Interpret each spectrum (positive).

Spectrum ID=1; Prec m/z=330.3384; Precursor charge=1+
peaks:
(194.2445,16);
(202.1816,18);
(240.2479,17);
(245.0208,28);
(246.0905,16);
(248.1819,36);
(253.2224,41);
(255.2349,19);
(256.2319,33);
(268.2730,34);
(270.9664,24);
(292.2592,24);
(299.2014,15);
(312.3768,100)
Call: Tentative composition C20H44NO2+. Much of the strong signal is not assigned to this ion. Observed at 283 s.

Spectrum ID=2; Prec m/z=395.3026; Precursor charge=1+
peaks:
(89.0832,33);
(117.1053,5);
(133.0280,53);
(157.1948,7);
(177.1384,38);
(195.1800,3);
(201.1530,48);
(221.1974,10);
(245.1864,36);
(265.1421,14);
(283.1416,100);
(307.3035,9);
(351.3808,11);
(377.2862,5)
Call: Composition C20H43O7+; not identified further. This scan alone may not settle the call. Much of the strong signal is not assigned to this ion. Observed at 285 s.

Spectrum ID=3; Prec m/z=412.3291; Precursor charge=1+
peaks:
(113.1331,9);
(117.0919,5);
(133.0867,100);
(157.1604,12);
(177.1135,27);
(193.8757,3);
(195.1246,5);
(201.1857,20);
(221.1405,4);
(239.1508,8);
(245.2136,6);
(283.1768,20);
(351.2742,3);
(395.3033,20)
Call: Tentatively CCCCCCCCOCCOCCOCCOCCOCCOCCO (C20H42O7, [M+NH4]+). Confidence 0.54. Observed at 289 s.
Peaks: 113.1331: C8H17+; 117.0919: C6H13O2+; 133.0867: C6H13O3+; 157.1604: C10H21O+; 177.1135: C8H17O4+; 195.1246: C8H19O5+; 201.1857: C12H25O2+; 239.1508: C10H23O6+ (loss of C10H23NO); 283.1768: C12H27O7+ (loss of C8H19N); 395.3033: C20H43O7+ (loss of NH3)
Candidates for C20H42O7 [M+NH4]+, with the chance of each: CCCCCCCCOCCOCCOCCOCCOCCOCCO 0.54; not listed 0.46

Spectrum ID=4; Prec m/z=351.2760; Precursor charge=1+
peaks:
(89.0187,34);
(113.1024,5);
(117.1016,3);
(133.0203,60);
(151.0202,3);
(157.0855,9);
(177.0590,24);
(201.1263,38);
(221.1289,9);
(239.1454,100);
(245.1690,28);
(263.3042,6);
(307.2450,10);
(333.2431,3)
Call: Composition C18H39O6+; not identified further. This scan alone may not settle the call. Much of the strong signal is not assigned to this ion. Observed at 290 s.

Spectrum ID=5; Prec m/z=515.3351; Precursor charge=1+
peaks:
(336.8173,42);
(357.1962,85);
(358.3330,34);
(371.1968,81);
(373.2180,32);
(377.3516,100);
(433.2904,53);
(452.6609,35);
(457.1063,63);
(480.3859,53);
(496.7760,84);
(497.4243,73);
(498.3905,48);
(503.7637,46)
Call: Tentative composition C26H47N2O8+. Another ion of the same compound would help confirm this. Much of the strong signal is not assigned to this ion. Observed at 292 s.

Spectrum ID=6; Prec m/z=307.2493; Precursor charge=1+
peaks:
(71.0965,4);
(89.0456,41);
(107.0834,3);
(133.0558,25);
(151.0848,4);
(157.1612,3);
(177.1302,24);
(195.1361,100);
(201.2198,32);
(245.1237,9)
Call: Composition C16H35O5+; not identified further. This scan alone may not settle the call. Much of the strong signal is not assigned to this ion. Observed at 296 s.

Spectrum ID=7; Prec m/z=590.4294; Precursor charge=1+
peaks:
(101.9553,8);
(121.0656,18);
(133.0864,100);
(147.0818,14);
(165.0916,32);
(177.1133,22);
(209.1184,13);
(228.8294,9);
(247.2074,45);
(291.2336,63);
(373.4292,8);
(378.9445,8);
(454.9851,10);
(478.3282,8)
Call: Tentatively CCCCCCCCCc1ccc(OCCOCCOCCOCCOCCOCCOCCOCCO)cc1 or a related isomer (C31H56O9, [M+NH4]+). Confidence 0.52. Observed at 300 s.
Peaks: 121.0656: C8H9O+; 147.0818: C10H11O+; 165.0916: C10H13O2+; 209.1184: C12H17O3+; 247.2074: C17H27O+; 291.2336: C19H31O2+
Candidates for C31H56O9 [M+NH4]+, with the chance of each: CCCCCCCCCc1ccc(OCCOCCOCCOCCOCCOCCOCCOCCO)cc1 0.29; CCC(C)CCC(CC)c1ccc(OCCOCCOCCOCCOCCOCCOCCOCCO)cc1 0.04; CCCCCCC(C)(C)c1ccc(OCCOCCOCCOCCOCCOCCOCCOCCO)cc1 0.04; CCCCC(CCCC)c1ccc(OCCOCCOCCOCCOCCOCCOCCOCCO)cc1 0.03; not listed 0.60

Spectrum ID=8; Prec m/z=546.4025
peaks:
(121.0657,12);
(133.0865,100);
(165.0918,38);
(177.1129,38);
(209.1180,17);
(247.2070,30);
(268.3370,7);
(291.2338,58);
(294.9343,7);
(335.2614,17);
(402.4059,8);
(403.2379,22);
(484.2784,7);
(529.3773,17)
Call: Tentatively CCCCCCCCCc1ccc(OCCOCCOCCOCCOCCOCCOCCO)cc1 or a related isomer (C29H52O8, [M+NH4]+). Confidence 0.50. Observed at 300 s.
Peaks: 121.0657: C8H9O+; 165.0918: C10H13O2+; 209.1180: C12H17O3+; 247.2070: C17H27O+; 291.2338: C19H31O2+; 529.3773: C29H53O8+ (loss of NH3)
Candidates for C29H52O8 [M+NH4]+, with the chance of each: CCCCCCCCCc1ccc(OCCOCCOCCOCCOCCOCCOCCO)cc1 0.21; CCCCCCC(C)(C)c1ccc(OCCOCCOCCOCCOCCOCCOCCO)cc1 0.17; not listed 0.62

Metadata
Organism: Homo sapiens
Acquired on: LTQ Orbitrap Velos
This injection: treatment: viral protein orf7a plasmid; strain: HEK293T; material: cells; time: 48 h
Data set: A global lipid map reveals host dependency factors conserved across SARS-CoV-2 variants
